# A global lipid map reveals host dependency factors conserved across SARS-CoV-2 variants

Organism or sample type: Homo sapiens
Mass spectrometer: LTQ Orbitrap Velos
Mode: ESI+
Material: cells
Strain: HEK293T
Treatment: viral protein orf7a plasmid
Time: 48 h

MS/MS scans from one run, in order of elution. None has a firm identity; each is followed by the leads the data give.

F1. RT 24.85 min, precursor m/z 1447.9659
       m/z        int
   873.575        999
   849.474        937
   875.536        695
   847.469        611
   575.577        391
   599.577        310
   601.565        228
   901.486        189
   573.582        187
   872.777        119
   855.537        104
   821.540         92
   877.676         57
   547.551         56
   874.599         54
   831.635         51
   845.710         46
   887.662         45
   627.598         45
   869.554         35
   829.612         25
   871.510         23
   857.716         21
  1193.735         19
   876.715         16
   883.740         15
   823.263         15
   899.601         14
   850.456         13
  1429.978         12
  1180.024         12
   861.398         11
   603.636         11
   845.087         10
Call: Ion formula probably C79H142NaO17P2+. This ion alone may not settle the call. Much of the strong signal is not assigned to this ion.

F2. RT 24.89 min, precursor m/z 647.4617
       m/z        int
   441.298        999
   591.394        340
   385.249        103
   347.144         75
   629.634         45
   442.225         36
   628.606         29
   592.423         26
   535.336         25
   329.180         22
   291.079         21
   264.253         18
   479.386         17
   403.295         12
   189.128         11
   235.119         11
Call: Ion formula C42H64O3P+; adduct and structure open. Much of the strong signal is not assigned to this ion.

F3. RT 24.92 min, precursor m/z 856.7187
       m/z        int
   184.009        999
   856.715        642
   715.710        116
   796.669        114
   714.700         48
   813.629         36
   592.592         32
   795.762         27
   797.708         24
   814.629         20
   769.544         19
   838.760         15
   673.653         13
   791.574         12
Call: Ion formula probably C50H99NO7P+. A better scan would help confirm this.

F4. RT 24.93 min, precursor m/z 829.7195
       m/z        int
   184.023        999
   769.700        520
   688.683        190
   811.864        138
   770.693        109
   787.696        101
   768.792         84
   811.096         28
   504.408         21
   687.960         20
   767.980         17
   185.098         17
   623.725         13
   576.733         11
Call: Ion formula probably C48H98N2O6P+.

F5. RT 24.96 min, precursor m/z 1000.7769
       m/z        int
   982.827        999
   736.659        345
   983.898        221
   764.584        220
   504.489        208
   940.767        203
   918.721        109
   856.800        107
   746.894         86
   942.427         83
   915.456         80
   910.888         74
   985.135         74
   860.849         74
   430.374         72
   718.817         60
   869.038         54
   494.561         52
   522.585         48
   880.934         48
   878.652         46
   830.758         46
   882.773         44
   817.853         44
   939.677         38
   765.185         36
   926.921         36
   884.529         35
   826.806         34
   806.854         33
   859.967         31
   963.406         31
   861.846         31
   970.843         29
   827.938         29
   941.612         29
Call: Ion formula probably C60H107NO8P+. A better scan would help confirm this.

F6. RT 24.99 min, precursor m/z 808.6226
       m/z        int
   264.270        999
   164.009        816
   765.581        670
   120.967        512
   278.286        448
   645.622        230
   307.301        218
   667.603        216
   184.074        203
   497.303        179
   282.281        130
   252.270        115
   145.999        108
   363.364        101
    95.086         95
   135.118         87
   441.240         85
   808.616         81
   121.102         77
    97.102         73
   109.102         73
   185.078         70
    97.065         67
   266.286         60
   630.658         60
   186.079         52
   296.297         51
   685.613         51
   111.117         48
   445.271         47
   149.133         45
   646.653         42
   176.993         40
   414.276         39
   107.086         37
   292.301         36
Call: Ion formula probably C47H87NO7P+. A better scan would help confirm this.
Fragment ions: 808.616 = C47H87NO7P+ (precursor); 765.581 = C45H82O7P+; 667.603 = C45H79O3+; 646.653 = C43H84NO2+; 645.622 = C43H81O3+; 630.658 = C43H84NO+; 363.364 = C25H47O+; 307.301 = C21H39O+; 296.297 = C19H38NO+; 282.281 = C18H36NO+; 278.286 = C19H36N+; 266.286 = C18H36N+; 264.270 = C18H34N+; 252.270 = C17H34N+; 184.074 = C5H15NO4P+; 149.133 = C11H17+; 135.118 = C10H15+; 121.102 = C9H13+; 111.117 = C8H15+; 109.102 = C8H13+; 97.102 = C7H13+; 97.065 = C6H9O+; 95.086 = C7H11+

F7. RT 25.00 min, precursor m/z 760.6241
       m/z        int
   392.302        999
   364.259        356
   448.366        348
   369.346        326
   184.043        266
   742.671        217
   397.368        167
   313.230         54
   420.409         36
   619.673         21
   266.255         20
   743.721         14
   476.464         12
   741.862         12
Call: Ion formula probably C43H87NO7P+. A better scan would help confirm this.

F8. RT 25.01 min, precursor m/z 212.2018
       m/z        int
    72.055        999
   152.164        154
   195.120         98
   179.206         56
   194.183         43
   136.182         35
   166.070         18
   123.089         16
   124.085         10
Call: Ion formula probably C13H26NO+.

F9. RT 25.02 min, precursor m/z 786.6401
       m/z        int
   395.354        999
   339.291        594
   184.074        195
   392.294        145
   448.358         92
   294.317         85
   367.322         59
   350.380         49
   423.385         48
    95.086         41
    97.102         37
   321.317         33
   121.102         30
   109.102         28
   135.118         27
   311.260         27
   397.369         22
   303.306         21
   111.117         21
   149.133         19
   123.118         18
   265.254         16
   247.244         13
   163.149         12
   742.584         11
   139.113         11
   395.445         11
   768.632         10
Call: A weak lead: PE O-40:2, C45H88NO7P, [M+H]+.
Fragment ions: 448.358 = C24H51NO4P+; 423.385 = C27H51O3+; 395.354 = C25H47O3+; 392.294 = C20H43NO4P+; 367.322 = C23H43O3+; 350.380 = C24H48N+; 339.291 = C21H39O3+; 294.317 = C20H40N+; 184.074 = C5H15NO4P+; 95.086 = C7H11+

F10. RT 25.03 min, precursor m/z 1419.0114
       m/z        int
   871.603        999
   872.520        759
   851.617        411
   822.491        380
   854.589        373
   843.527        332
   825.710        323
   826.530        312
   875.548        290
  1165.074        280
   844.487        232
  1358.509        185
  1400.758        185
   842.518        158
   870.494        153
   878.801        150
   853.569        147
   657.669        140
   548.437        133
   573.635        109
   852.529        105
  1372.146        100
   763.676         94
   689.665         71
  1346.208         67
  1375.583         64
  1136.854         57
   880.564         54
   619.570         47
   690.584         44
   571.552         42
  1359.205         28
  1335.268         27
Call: Ion formula probably C77H146NO17P2+. Much of the strong signal is not assigned to this ion.

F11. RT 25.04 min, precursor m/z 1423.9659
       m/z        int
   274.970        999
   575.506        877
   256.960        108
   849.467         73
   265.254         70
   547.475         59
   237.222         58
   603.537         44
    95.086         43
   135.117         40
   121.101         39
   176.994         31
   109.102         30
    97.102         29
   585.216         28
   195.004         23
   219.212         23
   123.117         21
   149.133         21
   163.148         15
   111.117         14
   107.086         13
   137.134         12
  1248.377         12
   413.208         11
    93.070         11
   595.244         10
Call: A weak lead: CL 68:4, C77H142O17P2, [M+Na]+.
Fragment ions: 274.970 = C3H10NaO9P2+; 265.254 = C18H33O+; 256.960 = C3H8NaO8P2+; 237.222 = C16H29O+; 135.117 = C10H15+; 95.086 = C7H11+

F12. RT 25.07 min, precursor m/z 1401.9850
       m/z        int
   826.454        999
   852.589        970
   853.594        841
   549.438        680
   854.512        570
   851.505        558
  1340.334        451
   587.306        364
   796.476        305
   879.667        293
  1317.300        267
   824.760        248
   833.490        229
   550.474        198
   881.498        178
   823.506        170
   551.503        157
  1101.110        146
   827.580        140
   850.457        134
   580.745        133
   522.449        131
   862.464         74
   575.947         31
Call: Ion formula probably C77H143O17P2+. This ion alone may not settle the call. Much of the strong signal is not assigned to this ion.

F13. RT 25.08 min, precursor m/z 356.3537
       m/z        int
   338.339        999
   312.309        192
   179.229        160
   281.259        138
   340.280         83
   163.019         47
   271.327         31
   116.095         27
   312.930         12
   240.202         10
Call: Ion formula probably C22H46NO2+.

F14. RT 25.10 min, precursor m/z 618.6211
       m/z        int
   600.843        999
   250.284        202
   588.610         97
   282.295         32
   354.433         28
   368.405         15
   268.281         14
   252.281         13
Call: Reads as inorganic or metal-containing ion.

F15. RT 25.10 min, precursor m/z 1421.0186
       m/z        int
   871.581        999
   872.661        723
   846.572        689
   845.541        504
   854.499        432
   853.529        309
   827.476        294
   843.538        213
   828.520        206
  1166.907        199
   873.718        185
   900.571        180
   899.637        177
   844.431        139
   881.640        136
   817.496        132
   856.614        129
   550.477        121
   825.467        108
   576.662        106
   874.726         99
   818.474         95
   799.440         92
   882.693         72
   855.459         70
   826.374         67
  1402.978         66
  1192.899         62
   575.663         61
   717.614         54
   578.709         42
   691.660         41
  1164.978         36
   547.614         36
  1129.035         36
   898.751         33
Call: Ion formula probably C77H146NO17P2+. What was isolated is the M+2 isotope of that ion.
